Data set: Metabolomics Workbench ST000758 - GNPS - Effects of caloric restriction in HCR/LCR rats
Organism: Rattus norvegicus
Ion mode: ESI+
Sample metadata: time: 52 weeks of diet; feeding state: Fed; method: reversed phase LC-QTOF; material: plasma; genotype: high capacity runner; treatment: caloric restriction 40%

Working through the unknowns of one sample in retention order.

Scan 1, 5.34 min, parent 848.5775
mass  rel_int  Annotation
219.176  1
632.323  1
665.511  14
789.501  21  C43H75NaO9P+
848.576  100  C46H84NNaO9P+ (precursor)
Best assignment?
Probably PC 38:4;O, C46H84NO9P, as [M+Na]+.

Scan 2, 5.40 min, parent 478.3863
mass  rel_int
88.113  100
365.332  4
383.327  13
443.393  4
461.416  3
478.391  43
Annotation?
Best ion formula, uncertain: C29H52NO4+. A better scan would help confirm this.

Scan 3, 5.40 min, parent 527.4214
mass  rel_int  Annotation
147.118  4
159.077  13  C6H11N2O3+
161.133  6  C12H17+
189.169  3
203.182  3
215.186  4
243.211  7  C18H27+
257.222  4
259.245  3
369.352  100  C27H45+
527.419  14  C33H55N2O3+ (precursor)
Identity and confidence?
Best ion formula, uncertain: C33H55N2O3+.

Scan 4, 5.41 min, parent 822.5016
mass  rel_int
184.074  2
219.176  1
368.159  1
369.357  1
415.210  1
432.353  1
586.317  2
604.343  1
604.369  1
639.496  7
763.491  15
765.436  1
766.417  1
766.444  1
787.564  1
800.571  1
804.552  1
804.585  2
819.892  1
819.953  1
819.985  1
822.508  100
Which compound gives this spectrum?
Best ion formula, uncertain: C48H69N3NaO7+. This ion alone may not settle the call.

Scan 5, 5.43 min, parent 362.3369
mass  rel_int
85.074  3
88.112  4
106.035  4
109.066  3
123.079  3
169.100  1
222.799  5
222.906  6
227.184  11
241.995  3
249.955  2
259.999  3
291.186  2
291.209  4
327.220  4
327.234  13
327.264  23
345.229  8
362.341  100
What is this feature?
Small ions: 109.066 C7H9O+, 88.112 C5H14N+. No formula scored well. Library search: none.

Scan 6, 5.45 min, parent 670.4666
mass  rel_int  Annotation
119.086  21  C9H11+
519.365  5
533.382  4
653.440  100  C40H61O7+
670.467  46  C40H64NO7+ (precursor)
What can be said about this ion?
C40H64NO7+; most likely C40H60O7 as [M+NH4]+. No structure assigned.
Candidates for C40H60O7 [M+NH4]+, with the chance of each: CCCCCCCCCCCCCCCCCC(=O)OCC(O)C1OC(c2ccc(C)cc2)OC2COC(c3ccc(C)cc3)OC21 (30%); CCCCCCCCCCCCCCCCCC(=O)OCC(O)C1OC(c2ccc(C)c(C)c2)OC2COC(c3ccccc3)OC21 (in silico) (3%); CCCCCCCCCCCCCCCC(=O)OCC(O)C1OC(c2ccc(CC)cc2)OC2COC(c3ccc(CC)cc3)OC21 (in silico) (3%); other (64%)

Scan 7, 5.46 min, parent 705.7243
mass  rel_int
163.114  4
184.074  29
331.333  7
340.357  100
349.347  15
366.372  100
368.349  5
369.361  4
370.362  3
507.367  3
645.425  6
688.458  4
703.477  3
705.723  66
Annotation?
Composition C46H93N2O2+; not identified further. A better scan would help confirm this.

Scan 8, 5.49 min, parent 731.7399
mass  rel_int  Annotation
184.073  29
185.074  4
331.189  4
349.348  19  C24H45O+
363.189  4
366.373  100  C24H48NO+
367.332  6  C22H43N2O2+
368.342  4
369.354  12  C27H45+
383.331  43  C27H43O+
391.289  3
401.194  4
453.386  3
696.542  4
713.524  5
731.739  38  C48H95N2O2+ (precursor)
Identity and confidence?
Best ion formula, uncertain: C48H95N2O2+. A better scan would help confirm this.

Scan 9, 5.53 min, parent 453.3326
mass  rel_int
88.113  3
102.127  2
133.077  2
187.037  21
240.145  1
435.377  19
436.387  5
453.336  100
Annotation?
Small ions: 102.127 C6H16N+, 88.113 C5H14N+. No formula scored well. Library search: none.

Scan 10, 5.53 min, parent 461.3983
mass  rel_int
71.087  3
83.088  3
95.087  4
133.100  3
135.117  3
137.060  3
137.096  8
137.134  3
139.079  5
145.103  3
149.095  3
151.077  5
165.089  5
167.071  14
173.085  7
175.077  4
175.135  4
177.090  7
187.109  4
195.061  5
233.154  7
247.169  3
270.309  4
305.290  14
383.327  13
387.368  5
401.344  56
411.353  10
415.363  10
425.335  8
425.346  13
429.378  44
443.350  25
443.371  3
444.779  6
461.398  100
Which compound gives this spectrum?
Best ion formula, uncertain: C30H53O3+.

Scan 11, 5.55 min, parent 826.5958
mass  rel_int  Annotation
184.074  19  C5H15NO4P+
808.584  100  C46H83NO8P+
826.594  57  C46H85NO9P+ (precursor)
What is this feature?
C46H85NO9P+; most likely C46H84NO9P as [M+H]+. No structure assigned. Class: Glycerophospholipids.

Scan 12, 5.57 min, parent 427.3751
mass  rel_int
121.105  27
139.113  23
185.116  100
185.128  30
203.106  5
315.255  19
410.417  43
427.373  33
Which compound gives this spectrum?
Best ion formula, uncertain: C26H51O4+. A better scan would help confirm this.

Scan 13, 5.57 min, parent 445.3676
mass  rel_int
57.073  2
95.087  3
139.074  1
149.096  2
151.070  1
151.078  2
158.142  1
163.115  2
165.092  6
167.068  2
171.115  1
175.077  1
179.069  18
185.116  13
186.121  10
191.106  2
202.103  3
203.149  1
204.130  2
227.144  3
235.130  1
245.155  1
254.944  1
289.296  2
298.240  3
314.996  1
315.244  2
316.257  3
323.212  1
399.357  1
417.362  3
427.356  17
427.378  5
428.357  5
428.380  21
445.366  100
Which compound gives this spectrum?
Best ion formula, uncertain: C29H49O3+.

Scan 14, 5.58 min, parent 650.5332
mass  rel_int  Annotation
317.245  5
329.293  3
333.244  4
335.258  5  C21H35O3+
337.275  8  C21H37O3+
369.347  5
597.488  33  C39H65O4+
615.497  100  C39H67O5+
633.357  5
What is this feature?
C39H72NO6+; most likely C39H68O6 as [M+NH4]+. No structure assigned. Class: Glycerolipids.

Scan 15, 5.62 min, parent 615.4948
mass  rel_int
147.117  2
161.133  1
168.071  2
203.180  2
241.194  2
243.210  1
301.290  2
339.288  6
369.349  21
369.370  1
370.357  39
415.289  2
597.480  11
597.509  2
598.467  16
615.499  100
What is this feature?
Best ion formula, uncertain: C39H67O5+. A better scan would help confirm this.
